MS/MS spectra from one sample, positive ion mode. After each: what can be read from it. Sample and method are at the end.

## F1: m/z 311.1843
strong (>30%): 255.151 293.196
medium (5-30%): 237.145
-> Tentative composition C17H27O5+. A better scan would help confirm this. Much of the strong signal is not assigned to this ion. Elutes at 9.4 min.

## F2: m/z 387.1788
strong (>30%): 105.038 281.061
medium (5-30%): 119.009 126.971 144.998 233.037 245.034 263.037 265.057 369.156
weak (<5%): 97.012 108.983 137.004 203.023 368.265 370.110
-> Tentative composition C22H27O6+. A better scan would help confirm this. Much of the strong signal is not assigned to this ion. Elutes at 9.4 min.

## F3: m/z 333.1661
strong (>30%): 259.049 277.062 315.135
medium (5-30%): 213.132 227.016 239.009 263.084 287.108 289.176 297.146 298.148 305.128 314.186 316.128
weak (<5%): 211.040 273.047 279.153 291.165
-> Tentative composition C17H26NaO5+. A better scan would help confirm this. Much of the strong signal is not assigned to this ion. Elutes at 9.5 min.

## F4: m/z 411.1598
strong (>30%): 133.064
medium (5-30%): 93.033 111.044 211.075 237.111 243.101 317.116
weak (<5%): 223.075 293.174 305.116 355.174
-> Formula candidates: C24H27O4S+ (95% of fragment height). By mass alone: 111.044 C6H7O2+, 93.033 C6H5O+. Elutes at 9.5 min.

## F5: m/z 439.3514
strong (>30%): 421.316 [C25H43NO4+•]
medium (5-30%): 196.121 [C10H16N2O2+•] 210.125 [C12H18O3+•] 212.105 213.149 226.133 227.166 [C16H21N+•] 230.115 244.147 403.284 422.271
weak (<5%): 208.113 345.085 404.289
-> Tentative composition C25H47N2O4+. A better scan would help confirm this. Elutes at 9.6 min.

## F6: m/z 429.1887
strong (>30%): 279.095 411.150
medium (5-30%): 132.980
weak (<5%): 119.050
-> Composition C24H29O7+; not identified further. A better scan would help confirm this. Much of the strong signal is not assigned to this ion. Elutes at 9.7 min.

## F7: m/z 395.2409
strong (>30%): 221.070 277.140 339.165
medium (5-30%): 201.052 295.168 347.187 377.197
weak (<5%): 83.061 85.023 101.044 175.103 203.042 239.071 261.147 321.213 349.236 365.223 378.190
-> Tentative composition C22H35O6+. Another ion of the same compound would help confirm this. Much of the strong signal is not assigned to this ion. Elutes at 9.7 min.

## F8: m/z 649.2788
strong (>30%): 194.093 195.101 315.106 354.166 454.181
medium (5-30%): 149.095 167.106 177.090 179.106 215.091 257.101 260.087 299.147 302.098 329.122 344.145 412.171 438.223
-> Formula candidates: C28H45N2O15+ (97% of fragment height). By mass alone: 149.095 C10H13O+. Elutes at 9.8 min.

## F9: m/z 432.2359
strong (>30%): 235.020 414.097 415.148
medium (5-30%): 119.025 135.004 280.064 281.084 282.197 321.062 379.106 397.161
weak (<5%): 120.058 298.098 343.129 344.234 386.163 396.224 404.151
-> Tentative composition C24H34NO6+. A better scan would help confirm this. Much of the strong signal is not assigned to this ion. Elutes at 9.9 min.

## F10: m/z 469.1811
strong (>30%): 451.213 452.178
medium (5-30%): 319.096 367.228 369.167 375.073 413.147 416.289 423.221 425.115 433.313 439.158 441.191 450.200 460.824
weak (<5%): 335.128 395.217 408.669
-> Tentative composition C24H30NaO8+. Elutes at 9.9 min.

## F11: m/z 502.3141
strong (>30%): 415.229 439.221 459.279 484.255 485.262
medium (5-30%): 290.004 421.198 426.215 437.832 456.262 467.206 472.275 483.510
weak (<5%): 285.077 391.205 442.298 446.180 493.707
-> Composition C29H44NO6+; not identified further. A better scan would help confirm this. Much of the strong signal is not assigned to this ion. Elutes at 9.9 min.

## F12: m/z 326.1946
strong (>30%): 309.169 [C17H25O5+ loss of NH3]
medium (5-30%): 225.081 281.167 308.331
weak (<5%): 207.083 225.815 253.102 280.186
-> C17H28NO5+; most likely C17H24O5 as [M+NH4]+. No structure assigned. A better scan would help confirm this. Elutes at 9.9 min.

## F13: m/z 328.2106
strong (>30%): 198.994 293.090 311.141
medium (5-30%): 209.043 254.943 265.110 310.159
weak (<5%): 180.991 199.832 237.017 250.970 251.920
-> Composition C17H30NO5+; not identified further. A better scan would help confirm this. Much of the strong signal is not assigned to this ion. Elutes at 10.1 min.

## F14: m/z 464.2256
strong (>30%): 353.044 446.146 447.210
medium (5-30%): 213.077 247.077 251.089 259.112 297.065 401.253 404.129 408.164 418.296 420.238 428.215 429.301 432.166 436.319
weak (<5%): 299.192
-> Tentative composition C24H34NO8+. Another ion of the same compound would help confirm this. Much of the strong signal is not assigned to this ion. Elutes at 10.2 min.

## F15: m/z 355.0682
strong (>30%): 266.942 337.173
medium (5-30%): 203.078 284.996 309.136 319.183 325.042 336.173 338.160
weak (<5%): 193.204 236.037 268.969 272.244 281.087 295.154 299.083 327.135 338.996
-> Reads as siloxane background ion. A better scan would help confirm this. Elutes at 10.3 min.

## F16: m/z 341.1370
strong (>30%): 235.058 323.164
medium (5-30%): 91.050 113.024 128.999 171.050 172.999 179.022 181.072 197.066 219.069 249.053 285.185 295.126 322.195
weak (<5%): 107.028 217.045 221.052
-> Tentative composition C20H21O5+. Much of the strong signal is not assigned to this ion. Elutes at 10.3 min.

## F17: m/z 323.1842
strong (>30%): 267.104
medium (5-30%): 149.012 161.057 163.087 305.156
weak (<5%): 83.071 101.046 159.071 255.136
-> Tentative composition C18H27O5+. A better scan would help confirm this. Much of the strong signal is not assigned to this ion. Elutes at 10.6 min.

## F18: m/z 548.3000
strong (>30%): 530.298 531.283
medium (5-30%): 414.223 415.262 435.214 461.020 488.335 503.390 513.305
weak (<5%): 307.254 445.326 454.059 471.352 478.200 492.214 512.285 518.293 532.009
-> Tentative composition C33H42NO6+. A better scan would help confirm this. Much of the strong signal is not assigned to this ion. Elutes at 10.6 min.

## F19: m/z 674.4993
strong (>30%): 117.091 [C6H13O2+]
medium (5-30%): 99.080 [C6H11O+] 115.075 [C6H11O2+] 175.132 [C9H19O3+] 185.153 [C11H21O2+] 233.174 [C12H25O4+] 596.934
weak (<5%): 96.014 124.979 157.121 159.139 294.829 350.278 421.774 559.422 580.880 597.927 637.469
-> Tentatively PPG (11), CC(O)COC(C)COC(C)COC(C)COC(C)COC(C)COC(C)COC(C)COC(C)COC(C)COC(C)CO (C33H68O12, [M+NH4]+). Elutes at 10.9 min.
Possible structures for C33H68O12 [M+NH4]+ (probability): PPG (11), CC(O)COC(C)COC(C)COC(C)COC(C)COC(C)COC(C)COC(C)COC(C)COC(C)COC(C)CO: 69%; other: 31%

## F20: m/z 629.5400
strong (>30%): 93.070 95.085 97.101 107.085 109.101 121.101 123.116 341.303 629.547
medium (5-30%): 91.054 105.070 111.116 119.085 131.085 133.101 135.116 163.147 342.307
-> By mass alone: 163.147 C12H19+, 135.116 C10H15+, 133.101 C10H13+, 131.085 C10H11+, 123.116 C9H15+, 121.101 C9H13+, 119.085 C9H11+, 111.116 C8H15+, 109.101 C8H13+, 107.085 C8H11+, 105.070 C8H9+, 97.101 C7H13+, 95.085 C7H11+, 93.070 C7H9+, 91.054 C7H7+. Elutes at 10.9 min.

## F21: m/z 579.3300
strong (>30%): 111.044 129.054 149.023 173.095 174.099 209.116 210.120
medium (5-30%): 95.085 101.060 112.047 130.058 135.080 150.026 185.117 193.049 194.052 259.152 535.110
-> By mass alone: 135.080 C9H11O+, 129.054 C6H9O3+, 111.044 C6H7O2+, 101.060 C5H9O2+, 95.085 C7H11+. Elutes at 11.0 min.

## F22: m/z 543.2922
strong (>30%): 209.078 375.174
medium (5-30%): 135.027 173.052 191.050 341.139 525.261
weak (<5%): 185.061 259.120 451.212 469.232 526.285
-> Tentative composition C31H43O8+. A better scan would help confirm this. Much of the strong signal is not assigned to this ion. Elutes at 11.0 min.

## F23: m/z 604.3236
strong (>30%): 135.080 [C9H11O+] 209.116 [C12H17O3+]
medium (5-30%): 325.178 [C21H25O3+] 419.220 [C27H31O4+] 493.256 [C30H37O6+]
weak (<5%): 95.085 103.039 107.049 109.101
-> [M+NH4]+ of C36H42O7, probably CC(C)(c1ccc(O)cc1)c1ccc(OCC(O)COc2ccc(C(C)(C)c3ccc(OCC(O)CO)cc3)cc2)cc1. Elutes at 11.2 min.
Possible structures for C36H42O7 [M+NH4]+ (probability): CC(C)(c1ccc(O)cc1)c1ccc(OCC(O)COc2ccc(C(C)(C)c3ccc(OCC(O)CO)cc3)cc2)cc1: 75%; CC(C)(c1ccc(OCC(O)CO)cc1)c1ccc(Oc2ccc(C(C)(C)c3ccc(OCC(O)CO)cc3)cc2)cc1: 4%; other: 21%

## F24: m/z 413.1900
strong (>30%): 119.085 133.064
medium (5-30%): 111.044 129.054 134.068 135.080
weak (<5%): 95.049 107.085 151.075 199.111 277.179 279.122
-> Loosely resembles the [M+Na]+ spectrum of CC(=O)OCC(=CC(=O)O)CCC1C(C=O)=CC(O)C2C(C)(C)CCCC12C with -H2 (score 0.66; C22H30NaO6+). Formula candidates: C19H29N2O8+ (94% of fragment height). Under C19H29N2O8+: main product ions: 151.075 C9H11O2+, 135.080 C9H11O+, 133.064 C9H9O+, 129.054 C6H9O3+, 119.085 C9H11+, 111.044 C6H7O2+, 107.085 C8H11+. Elutes at 11.2 min.

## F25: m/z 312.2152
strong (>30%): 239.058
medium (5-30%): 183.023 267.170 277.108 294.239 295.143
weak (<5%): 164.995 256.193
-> Composition C17H30NO4+; not identified further. A better scan would help confirm this. Much of the strong signal is not assigned to this ion. Elutes at 11.3 min.

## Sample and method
Sample origin: Homo sapiens
Acquired on: LTQ Orbitrap Velos
Preparation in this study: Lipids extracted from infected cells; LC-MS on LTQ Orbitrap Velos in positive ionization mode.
Strain: 2B4
Dose: MOI 5
Time: 12 h post-infection
Method: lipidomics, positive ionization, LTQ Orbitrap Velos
Treatment: mock infection
Material: cells
Study: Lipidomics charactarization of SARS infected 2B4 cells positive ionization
